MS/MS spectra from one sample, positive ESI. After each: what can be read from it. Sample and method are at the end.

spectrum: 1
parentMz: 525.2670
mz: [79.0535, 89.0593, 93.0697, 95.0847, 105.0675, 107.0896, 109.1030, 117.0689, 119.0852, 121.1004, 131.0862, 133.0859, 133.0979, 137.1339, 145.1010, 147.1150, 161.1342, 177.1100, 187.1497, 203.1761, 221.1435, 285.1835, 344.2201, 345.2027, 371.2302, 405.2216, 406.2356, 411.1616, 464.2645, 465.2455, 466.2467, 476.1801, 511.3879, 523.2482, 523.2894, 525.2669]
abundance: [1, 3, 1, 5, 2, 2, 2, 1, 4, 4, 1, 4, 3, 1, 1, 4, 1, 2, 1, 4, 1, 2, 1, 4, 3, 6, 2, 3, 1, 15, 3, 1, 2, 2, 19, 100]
assignment: ["C6H7+", "C4H9O2+", "C7H9+", "C7H11+", null, null, null, "C9H9+", "C9H11+", "C9H13+", "C10H11+", "C6H13O3+", null, null, "C11H13+", null, null, null, null, null, null, null, null, "C19H30NaO4+", null, null, null, "C18H28NaO9+", null, "C23H38NaO8+ (loss of C2H4O2)", null, null, null, null, null, "C25H42NaO10+ (precursor)"]
Interpretation: Tentative composition C25H42NaO10+. This scan alone may not settle the call. Estimated probability 0.81. Elutes at 233 s.

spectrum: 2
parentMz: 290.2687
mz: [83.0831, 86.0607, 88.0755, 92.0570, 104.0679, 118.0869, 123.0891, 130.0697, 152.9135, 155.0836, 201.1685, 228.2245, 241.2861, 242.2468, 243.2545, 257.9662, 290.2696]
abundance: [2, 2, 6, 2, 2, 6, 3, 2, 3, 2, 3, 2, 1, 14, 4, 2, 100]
assignment: [null, "C4H8NO+", "C4H10NO+", null, null, "C5H12NO2+", null, null, null, null, null, null, null, "C15H32NO+ (loss of CH4O2)", null, null, "C16H36NO3+ (precursor)"]
Interpretation: Tentative composition C16H36NO3+. Estimated probability 0.69. Elutes at 227 s.

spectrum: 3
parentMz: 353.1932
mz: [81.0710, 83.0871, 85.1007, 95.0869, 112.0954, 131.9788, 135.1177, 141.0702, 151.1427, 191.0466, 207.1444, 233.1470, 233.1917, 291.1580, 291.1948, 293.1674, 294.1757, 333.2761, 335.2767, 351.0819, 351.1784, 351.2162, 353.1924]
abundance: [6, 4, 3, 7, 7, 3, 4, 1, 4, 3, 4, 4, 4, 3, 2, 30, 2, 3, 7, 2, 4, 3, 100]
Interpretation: Tentative composition C17H30NaO6+. Elutes at 230 s.

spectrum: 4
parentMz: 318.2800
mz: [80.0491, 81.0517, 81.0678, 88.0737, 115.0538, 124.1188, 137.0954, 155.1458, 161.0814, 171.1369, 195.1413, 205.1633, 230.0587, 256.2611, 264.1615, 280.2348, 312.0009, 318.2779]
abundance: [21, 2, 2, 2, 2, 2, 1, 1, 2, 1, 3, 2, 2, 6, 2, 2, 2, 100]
assignment: ["C5H6N+", null, null, null, "C9H7+", null, "C9H13O+", null, null, null, null, null, null, null, null, null, null, "C21H36NO+ (precursor)"]
Interpretation: Tentative composition C21H36NO+. Estimated probability 0.79. Elutes at 222 s.

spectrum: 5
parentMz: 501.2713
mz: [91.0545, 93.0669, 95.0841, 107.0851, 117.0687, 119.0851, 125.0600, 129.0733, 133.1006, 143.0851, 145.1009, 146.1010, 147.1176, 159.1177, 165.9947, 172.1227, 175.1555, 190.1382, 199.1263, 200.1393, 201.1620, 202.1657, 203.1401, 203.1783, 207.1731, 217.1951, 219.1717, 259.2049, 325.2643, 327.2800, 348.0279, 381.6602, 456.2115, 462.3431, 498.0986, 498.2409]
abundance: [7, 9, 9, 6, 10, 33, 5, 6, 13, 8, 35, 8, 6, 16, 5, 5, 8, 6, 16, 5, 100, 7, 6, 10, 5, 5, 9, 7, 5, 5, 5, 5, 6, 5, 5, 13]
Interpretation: Tentative composition C25H41O10+. This scan alone may not settle the call. Elutes at 221 s.

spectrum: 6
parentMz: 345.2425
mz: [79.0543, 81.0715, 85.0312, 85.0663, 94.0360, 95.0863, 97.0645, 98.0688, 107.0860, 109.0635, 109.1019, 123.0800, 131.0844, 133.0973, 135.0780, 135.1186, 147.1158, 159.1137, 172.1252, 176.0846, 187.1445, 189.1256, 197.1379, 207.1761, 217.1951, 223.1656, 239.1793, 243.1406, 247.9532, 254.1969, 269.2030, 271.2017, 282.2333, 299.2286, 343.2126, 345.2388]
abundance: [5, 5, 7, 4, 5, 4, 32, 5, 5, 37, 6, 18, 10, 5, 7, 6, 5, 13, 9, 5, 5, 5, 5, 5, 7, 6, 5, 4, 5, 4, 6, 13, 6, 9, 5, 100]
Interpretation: Small ions: 109.1019 C8H13+, 107.0860 C8H11+, 95.0863 C7H11+, 79.0543 C6H7+. Elutes at 232 s.

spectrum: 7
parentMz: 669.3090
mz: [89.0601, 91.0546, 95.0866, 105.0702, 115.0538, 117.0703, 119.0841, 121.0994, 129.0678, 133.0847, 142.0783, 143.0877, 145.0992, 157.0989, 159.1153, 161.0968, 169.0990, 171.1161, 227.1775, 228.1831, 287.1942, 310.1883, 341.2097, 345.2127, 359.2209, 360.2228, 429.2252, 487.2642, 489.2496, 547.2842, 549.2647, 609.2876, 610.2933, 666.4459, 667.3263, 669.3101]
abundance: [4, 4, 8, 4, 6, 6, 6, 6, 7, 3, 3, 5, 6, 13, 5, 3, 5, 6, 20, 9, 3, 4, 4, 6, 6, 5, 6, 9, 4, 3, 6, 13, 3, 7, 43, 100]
assignment: ["C4H9O2+", "C7H7+", "C7H11+", "C8H9+", "C9H7+", "C9H9+", null, null, null, null, null, null, null, null, null, "C11H13O+", null, "C13H15+", null, null, null, null, null, null, null, null, "C23H34NaO6+", "C26H40NaO7+", null, "C28H44NaO9+", "C27H42NaO10+", "C29H46NaO12+ (loss of C2H4O2)", null, null, null, "C31H50NaO14+ (precursor)"]
Interpretation: Tentative composition C31H50NaO14+. Estimated probability 0.71. Elutes at 226 s.

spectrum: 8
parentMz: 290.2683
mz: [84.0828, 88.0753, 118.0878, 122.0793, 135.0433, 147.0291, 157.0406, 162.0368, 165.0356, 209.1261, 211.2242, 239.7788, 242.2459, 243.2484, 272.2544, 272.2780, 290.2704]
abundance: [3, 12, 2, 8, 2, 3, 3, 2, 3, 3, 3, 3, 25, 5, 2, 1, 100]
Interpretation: The ion is C16H36NO3+. This scan alone may not settle the call. Elutes at 226 s.

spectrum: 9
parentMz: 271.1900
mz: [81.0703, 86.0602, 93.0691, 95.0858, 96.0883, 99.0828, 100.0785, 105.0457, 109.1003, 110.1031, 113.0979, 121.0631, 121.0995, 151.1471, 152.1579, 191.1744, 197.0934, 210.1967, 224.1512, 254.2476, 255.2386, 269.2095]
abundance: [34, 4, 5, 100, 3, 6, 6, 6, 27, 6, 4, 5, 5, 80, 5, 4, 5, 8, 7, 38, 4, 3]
assignment: ["C6H9+", null, "C7H9+", "C7H11+", null, null, null, null, "C8H13+", null, null, null, null, "C11H19+", null, null, null, null, null, null, null, null]
Interpretation: Ion C15H27O4+, likely [M+H]+ of C15H26O4; structure open. This scan alone may not settle the call. Estimated probability 0.84. Elutes at 228 s.

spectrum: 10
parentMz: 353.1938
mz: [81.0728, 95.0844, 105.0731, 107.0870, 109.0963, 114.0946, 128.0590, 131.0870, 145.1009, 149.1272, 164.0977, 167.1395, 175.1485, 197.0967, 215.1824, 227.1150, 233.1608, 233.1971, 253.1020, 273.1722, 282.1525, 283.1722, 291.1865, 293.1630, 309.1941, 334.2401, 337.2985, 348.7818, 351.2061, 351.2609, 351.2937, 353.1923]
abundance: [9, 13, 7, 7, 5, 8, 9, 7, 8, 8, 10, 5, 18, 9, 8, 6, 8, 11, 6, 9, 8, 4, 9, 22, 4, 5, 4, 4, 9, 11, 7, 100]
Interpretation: Tentative composition C17H30NaO6+. This scan alone may not settle the call. Elutes at 225 s.

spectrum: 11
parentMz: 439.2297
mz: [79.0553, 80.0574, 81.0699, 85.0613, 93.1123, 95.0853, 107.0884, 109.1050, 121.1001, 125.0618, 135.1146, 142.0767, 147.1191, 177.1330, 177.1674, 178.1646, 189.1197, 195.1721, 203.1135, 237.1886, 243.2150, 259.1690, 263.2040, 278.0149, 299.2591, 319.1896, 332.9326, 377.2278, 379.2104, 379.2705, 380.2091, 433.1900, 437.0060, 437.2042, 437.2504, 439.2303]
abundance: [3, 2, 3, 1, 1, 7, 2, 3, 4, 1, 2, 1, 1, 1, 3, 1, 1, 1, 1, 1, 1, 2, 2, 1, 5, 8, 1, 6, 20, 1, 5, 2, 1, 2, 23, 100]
assignment: [null, null, "C6H9+", null, null, "C7H11+", null, null, "C9H13+", null, null, null, null, null, null, null, null, "C11H24NaO+", null, null, null, null, null, null, "C18H35O3+", null, null, "C20H34NaO5+ (loss of CH2O3)", null, null, null, null, null, null, null, "C21H36NaO8+ (precursor)"]
Interpretation: Tentative composition C21H36NaO8+. This scan alone may not settle the call. Estimated probability 0.73. Elutes at 229 s.

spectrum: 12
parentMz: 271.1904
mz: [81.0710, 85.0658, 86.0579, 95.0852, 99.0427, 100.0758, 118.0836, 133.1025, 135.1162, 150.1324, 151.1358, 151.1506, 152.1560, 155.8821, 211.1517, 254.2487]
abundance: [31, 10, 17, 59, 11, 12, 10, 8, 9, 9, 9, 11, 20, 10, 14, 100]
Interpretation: The ion is C15H27O4+. This scan alone may not settle the call. Much of the strong signal is not assigned to this ion. Elutes at 230 s.

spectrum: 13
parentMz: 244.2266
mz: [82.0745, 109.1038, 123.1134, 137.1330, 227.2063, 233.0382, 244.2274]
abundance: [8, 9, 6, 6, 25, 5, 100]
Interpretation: Tentative composition C14H30NO2+. Elutes at 226 s.

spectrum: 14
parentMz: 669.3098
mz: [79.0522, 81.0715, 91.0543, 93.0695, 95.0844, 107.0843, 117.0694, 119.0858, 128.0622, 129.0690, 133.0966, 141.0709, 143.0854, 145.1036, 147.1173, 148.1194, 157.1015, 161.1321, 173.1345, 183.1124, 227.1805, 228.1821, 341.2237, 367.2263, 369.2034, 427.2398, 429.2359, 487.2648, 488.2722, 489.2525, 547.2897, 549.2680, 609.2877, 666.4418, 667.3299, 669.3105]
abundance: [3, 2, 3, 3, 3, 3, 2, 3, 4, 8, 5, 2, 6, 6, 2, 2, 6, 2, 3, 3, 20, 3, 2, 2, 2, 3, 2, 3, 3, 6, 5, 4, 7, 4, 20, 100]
assignment: [null, null, "C7H7+", "C7H9+", "C7H11+", null, "C9H9+", "C9H11+", "C10H8+•", "C10H9+", null, "C11H9+", "C11H11+", null, "C11H15+", null, "C12H13+", "C12H17+", null, null, "C17H23+", null, null, null, "C21H30NaO4+", null, "C18H37O11+", "C26H40NaO7+", "C26H41NaO7+•", "C20H41O13+", null, null, "C29H46NaO12+ (loss of C2H4O2)", null, null, "C31H50NaO14+ (precursor)"]
Interpretation: Tentative composition C31H50NaO14+. This scan alone may not settle the call. Estimated probability 0.70. Elutes at 224 s.

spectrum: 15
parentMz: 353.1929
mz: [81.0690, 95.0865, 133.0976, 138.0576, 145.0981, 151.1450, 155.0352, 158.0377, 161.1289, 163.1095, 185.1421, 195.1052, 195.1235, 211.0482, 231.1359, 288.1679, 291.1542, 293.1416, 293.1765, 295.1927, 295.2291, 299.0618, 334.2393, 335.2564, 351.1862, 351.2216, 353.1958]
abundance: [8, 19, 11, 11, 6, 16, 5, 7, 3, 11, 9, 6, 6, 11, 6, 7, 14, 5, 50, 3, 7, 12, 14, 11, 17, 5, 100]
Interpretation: Tentative composition C17H30NaO6+. Elutes at 223 s.

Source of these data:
Source: Homo sapiens
Mass spectrometer: maXis
Study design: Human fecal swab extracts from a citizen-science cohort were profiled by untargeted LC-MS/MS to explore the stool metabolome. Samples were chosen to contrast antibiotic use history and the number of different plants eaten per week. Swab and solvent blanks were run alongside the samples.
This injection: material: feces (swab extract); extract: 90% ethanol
Study: AMG 500 09202016
